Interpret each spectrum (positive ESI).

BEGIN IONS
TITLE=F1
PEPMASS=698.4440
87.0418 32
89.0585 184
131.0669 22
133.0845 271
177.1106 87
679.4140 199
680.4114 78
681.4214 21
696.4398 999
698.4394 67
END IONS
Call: [M+NH4]+ of C30H62O16; best candidate, uncertain: HO-PEG15-OH, OCCOCCOCCOCCOCCOCCOCCOCCOCCOCCOCCOCCOCCOCCOCCO. The selected precursor is its M+2 isotope peak. Confidence 0.69. Retention 3.2 min.

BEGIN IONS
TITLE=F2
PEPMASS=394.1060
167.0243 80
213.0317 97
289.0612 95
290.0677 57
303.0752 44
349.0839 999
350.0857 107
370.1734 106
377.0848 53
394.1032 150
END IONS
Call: Mass differences fit CH3NO to 349.0839. Formula candidates: C15H19F3N3O4S+ 0.46; C17H20N3O6S+ 0.33. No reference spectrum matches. Retention 3.3 min.

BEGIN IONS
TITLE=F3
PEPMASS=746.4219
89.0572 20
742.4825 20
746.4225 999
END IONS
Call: Ion formula probably C32H66NaO17+. The selected precursor is its M+1 isotope peak. Retention 3.3 min.

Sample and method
Organism or sample type: Homo sapiens
MS platform: maXis impact HD
Method: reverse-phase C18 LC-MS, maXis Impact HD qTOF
Material: stool (fecal swab)
Extract: 90% ethanol-water
Study: American Gut Phase 1 - Metabolomics
Tags: human, stool, fecal, metabolome
